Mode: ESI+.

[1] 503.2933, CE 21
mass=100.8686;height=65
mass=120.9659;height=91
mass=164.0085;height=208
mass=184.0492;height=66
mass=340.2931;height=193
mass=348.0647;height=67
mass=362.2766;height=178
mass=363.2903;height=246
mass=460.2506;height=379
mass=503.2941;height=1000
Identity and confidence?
The ion is C23H46NNaO7P+. The selected precursor is its M+1 isotope peak. Elutes at 4.7 min.

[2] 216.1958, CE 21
mass=61.0872;height=131
mass=184.1694;height=911 "C11H22NO+ (loss of CH4O)"
mass=198.1855;height=875 "C12H24NO+ (loss of H2O)"
mass=206.1678;height=115
mass=216.1959;height=1000 "precursor"
Annotation?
Ion C12H26NO2+, likely [M+H]+ of C12H25NO2; structure open. Elutes at 4.7 min.

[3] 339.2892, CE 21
mass=50.0240;height=16
mass=57.0335;height=19 "C3H5O+"
mass=69.0699;height=39 "C5H9+"
mass=81.0699;height=22 "C6H9+"
mass=83.0856;height=28 "C6H11+"
mass=95.0855;height=45 "C7H11+"
mass=97.1012;height=36 "C7H13+"
mass=135.1166;height=16 "C10H15+"
mass=203.0852;height=113
mass=339.2893;height=1000 "precursor"
Which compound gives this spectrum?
The ion is C21H39O3+. Elutes at 4.7 min.
Possible structures for C21H38O3 [M+H]+ (probability): Glycidyl oleate, CCCCCCCCC=CCCCCCCCC(=O)OCC1CO1: 0.22; other: 0.78

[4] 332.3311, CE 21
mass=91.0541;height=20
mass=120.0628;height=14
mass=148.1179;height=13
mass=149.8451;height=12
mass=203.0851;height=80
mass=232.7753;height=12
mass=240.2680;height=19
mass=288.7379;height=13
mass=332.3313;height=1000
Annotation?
The ion is C23H42N+. A better scan would help confirm this. Elutes at 4.7 min.

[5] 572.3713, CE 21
mass=123.2042;height=51
mass=184.0731;height=1000 "C5H15NO4P+"
mass=572.3702;height=742 "precursor"
Best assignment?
Best ion formula, uncertain: C30H55NO7P+. A better scan would help confirm this. Elutes at 4.7 min.

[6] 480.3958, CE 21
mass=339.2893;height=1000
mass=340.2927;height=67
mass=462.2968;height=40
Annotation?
Best ion formula, uncertain: C29H52NO4+. The selected precursor is its M+2 isotope peak. The spectrum may be mixed. Elutes at 4.7 min.

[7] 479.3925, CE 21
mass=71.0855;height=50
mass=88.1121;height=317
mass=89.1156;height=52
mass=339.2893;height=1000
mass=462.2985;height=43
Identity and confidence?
The ion is C29H52NO4+. Class: Steroids and steroid derivatives. The selected precursor is its M+1 isotope peak. Elutes at 4.7 min.

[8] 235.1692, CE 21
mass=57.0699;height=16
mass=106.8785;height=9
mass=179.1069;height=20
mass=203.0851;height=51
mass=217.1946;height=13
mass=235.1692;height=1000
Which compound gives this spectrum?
Best ion formula, uncertain: C15H23O2+. Elutes at 4.7 min.

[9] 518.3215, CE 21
mass=86.0964;height=64 "C5H12N+"
mass=104.1070;height=342 "C5H14NO+"
mass=179.9824;height=28
mass=203.0853;height=171
mass=313.2743;height=33 "C19H37O3+"
mass=377.3053;height=124
mass=459.2480;height=521 "C21H41NaO7P+ (loss of C3H9N)"
mass=475.2148;height=42
mass=493.9822;height=28
mass=518.3214;height=1000 "precursor"
What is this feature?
Best ion formula, uncertain: C24H50NNaO7P+. Elutes at 4.7 min.

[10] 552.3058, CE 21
mass=105.0697;height=98 "C8H9+"
mass=120.9662;height=108
mass=164.0082;height=244 "C2H8NNaO4P+"
mass=199.7634;height=47
mass=368.0844;height=49
mass=389.3051;height=190 "C25H41O3+"
mass=411.2870;height=134
mass=472.2037;height=50
mass=509.2625;height=388 "C25H43NaO7P+ (loss of C2H5N)"
mass=552.3058;height=1000 "precursor"
What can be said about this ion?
Probably LPE 22:4, C27H48NO7P, as [M+Na]+. Elutes at 4.7 min.

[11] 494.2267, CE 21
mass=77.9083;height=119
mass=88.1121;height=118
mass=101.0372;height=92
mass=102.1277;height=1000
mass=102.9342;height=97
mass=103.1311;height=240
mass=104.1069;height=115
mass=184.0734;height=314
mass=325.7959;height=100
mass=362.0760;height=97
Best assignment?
No annotation. The spectrum may be mixed. Elutes at 4.7 min.

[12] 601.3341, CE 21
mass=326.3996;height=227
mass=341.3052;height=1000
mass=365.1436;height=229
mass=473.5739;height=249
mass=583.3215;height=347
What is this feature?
A weak lead: LPI 18:0, C27H53O12P, [M+H]+. Elutes at 4.8 min.

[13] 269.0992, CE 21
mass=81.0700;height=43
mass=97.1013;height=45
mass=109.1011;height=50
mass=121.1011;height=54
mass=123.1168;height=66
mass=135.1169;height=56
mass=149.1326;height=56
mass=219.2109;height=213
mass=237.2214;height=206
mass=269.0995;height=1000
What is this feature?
Best ion formula, uncertain: C17H17OS+. The call may need more than this one scan. The spectrum may be mixed. Elutes at 4.8 min.

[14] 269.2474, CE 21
mass=57.0699;height=68 "C4H9+"
mass=83.0854;height=78 "C6H11+"
mass=95.0856;height=79 "C7H11+"
mass=121.1009;height=64 "C9H13+"
mass=123.1167;height=64 "C9H15+"
mass=135.1165;height=90 "C10H15+"
mass=149.1323;height=119
mass=219.2106;height=410 "C16H27+ (loss of CH6O2)"
mass=237.2210;height=328 "C16H29O+ (loss of CH4O)"
mass=269.2472;height=1000 "precursor"
What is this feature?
The ion is C17H33O2+. Class: Fatty Acyls. Elutes at 4.8 min.

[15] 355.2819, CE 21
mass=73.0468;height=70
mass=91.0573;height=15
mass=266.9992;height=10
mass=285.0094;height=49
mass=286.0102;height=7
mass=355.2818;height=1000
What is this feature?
Reads as siloxane background ion. Elutes at 4.8 min.

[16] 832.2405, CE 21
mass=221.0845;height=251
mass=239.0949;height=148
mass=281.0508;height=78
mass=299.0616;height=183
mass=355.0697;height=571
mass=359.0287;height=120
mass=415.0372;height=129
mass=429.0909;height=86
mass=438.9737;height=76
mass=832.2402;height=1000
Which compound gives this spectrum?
Not annotated. Elutes at 4.8 min.

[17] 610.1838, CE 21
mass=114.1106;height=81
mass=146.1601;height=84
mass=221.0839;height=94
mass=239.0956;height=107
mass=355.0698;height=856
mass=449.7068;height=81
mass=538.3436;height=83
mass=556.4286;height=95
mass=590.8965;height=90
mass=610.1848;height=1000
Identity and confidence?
Reads as siloxane background ion. A better scan would help confirm this. Elutes at 4.8 min.

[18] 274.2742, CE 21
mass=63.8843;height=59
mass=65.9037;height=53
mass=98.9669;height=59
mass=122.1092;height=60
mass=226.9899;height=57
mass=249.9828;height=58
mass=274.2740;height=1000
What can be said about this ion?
[M+NH4]+ of C16H32O2; a weak lead is Palmitic acid, CCCCCCCCCCCCCCCC(=O)O or something close to it. Elutes at 4.8 min.

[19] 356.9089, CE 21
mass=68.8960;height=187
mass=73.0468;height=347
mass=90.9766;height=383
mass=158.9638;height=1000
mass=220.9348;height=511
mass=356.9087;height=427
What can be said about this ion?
Reads as inorganic or metal-containing ion. The spectrum may be mixed. Elutes at 4.8 min.

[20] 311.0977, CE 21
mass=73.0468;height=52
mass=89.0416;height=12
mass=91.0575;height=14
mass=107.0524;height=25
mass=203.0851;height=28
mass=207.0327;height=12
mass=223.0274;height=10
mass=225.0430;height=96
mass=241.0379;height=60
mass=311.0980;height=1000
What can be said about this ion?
Reads as siloxane background ion. Elutes at 4.9 min.

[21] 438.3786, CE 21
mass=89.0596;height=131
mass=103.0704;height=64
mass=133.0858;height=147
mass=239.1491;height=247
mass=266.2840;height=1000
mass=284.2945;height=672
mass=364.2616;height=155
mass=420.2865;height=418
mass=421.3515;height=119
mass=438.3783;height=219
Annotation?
Best ion formula, uncertain: C23H52NO6+. A better scan would help confirm this. The spectrum may be mixed. Elutes at 4.9 min.

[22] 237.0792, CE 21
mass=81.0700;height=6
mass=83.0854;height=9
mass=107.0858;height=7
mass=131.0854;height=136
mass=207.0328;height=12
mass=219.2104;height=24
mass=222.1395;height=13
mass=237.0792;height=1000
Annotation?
Unknown. Elutes at 4.9 min.

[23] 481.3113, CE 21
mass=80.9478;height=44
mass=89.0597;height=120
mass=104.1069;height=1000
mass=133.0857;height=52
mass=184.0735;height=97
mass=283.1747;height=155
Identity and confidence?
A weak lead: LPE 18:1, C23H46NO7P, [M+H]+. The selected precursor is its M+1 isotope peak. Elutes at 4.9 min.

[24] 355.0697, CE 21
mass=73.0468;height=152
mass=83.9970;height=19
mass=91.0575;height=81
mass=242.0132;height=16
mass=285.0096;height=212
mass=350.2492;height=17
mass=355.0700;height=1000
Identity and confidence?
Reads as siloxane background ion. The spectrum may be mixed. Elutes at 4.9 min.

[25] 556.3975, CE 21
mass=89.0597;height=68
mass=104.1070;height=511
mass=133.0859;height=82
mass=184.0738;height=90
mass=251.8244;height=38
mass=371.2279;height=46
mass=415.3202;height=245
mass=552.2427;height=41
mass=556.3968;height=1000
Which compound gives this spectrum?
No confident match or formula. The spectrum may be mixed. Elutes at 4.9 min.

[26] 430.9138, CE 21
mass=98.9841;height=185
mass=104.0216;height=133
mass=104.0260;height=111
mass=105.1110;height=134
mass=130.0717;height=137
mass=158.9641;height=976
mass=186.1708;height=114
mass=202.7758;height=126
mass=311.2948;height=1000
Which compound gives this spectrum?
Reads as inorganic or metal-containing ion. The spectrum may be mixed. Elutes at 4.9 min.

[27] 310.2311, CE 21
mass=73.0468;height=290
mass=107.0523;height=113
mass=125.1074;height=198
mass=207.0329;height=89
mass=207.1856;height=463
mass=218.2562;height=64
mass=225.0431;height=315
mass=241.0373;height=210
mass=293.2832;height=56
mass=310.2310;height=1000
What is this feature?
Best ion formula, uncertain: C17H32N3S+. A better scan would help confirm this. Elutes at 5.0 min.

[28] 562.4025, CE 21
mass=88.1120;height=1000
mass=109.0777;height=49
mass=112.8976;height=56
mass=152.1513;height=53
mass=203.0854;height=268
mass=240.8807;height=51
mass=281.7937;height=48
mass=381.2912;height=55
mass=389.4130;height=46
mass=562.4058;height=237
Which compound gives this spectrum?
Formula candidates: C33H57NO4P+ 0.13. Elutes at 5.0 min.

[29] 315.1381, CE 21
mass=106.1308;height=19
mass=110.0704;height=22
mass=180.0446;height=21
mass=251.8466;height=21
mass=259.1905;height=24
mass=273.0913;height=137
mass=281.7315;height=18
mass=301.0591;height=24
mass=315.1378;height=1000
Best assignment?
Best ion formula, uncertain: C22H19O2+. A better scan would help confirm this. Elutes at 5.0 min.

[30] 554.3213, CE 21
mass=120.9662;height=80
mass=128.9788;height=27
mass=139.0497;height=31
mass=164.0084;height=147 "C2H8NNaO4P+"
mass=318.1100;height=30 "C13H21NO6P+"
mass=391.3216;height=153 "C25H43O3+"
mass=413.3037;height=81
mass=481.4481;height=29
mass=511.2797;height=402 "C25H45NaO7P+ (loss of C2H5N)"
mass=554.3217;height=1000 "precursor"
Which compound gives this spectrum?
Probably PE O-22:3, C27H50NO7P, as [M+Na]+. Elutes at 5.0 min.

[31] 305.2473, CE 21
mass=60.9884;height=46
mass=70.8907;height=54
mass=74.8876;height=50
mass=109.1009;height=48 "C8H13+"
mass=170.9736;height=60
mass=259.2421;height=498 "C19H31+ (loss of CH2O2)"
mass=287.2361;height=121 "C20H31O+ (loss of H2O)"
mass=305.2472;height=1000 "precursor"
Best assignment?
Ion C20H33O2+, likely [M+H]+ of C20H32O2; structure open. Class: Prenol lipids. Elutes at 5.0 min.
Possible structures for C20H32O2 [M+H]+ (probability): 8-Abietenic acid, CC(C)C1CCC2=C(CCC3C(C)(C(=O)O)CCCC23C)C1: 0.07; CCC1(C)C=C2CCC3C(C)(C(=O)O)CCCC3(C)C2CC1: 0.04; other: 0.89

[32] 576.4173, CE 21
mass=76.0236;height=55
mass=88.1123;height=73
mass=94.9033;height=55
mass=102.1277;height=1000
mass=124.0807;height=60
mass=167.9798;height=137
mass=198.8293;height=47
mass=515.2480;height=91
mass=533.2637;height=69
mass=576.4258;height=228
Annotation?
Not annotated. Elutes at 5.0 min.

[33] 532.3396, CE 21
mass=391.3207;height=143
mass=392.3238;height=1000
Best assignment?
Best ion formula, uncertain: C27H51NO7P+. A better scan would help confirm this. Elutes at 5.0 min.

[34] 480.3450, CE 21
mass=74.0966;height=69 "C4H12N+"
mass=88.1120;height=140 "C5H14N+"
mass=104.1071;height=69 "C5H14NO+"
mass=117.1404;height=46
mass=155.0474;height=50 "C4H12O4P+"
mass=239.9643;height=51
mass=240.0994;height=65 "C8H19NO5P+"
mass=339.2898;height=233 "C21H39O3+"
mass=355.7974;height=48
mass=480.3447;height=1000 "precursor"
What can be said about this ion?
Best ion formula, uncertain: C24H51NO6P+. A better scan would help confirm this. The spectrum may be mixed. Elutes at 5.0 min.

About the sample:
Organism: Homo sapiens; human cytomegalovirus
Mass spectrometer: Thermo Orbitrap Exploris 240
Sample: strain: primary human foreskin fibroblasts (HFF); time: 72 hours post infection; treatment: HCMV infection with phosphonoacetic acid; material: cultured primary fibroblast cells; method: positive mode, reversed phase C18; dose: 100 ug/mL
Dataset: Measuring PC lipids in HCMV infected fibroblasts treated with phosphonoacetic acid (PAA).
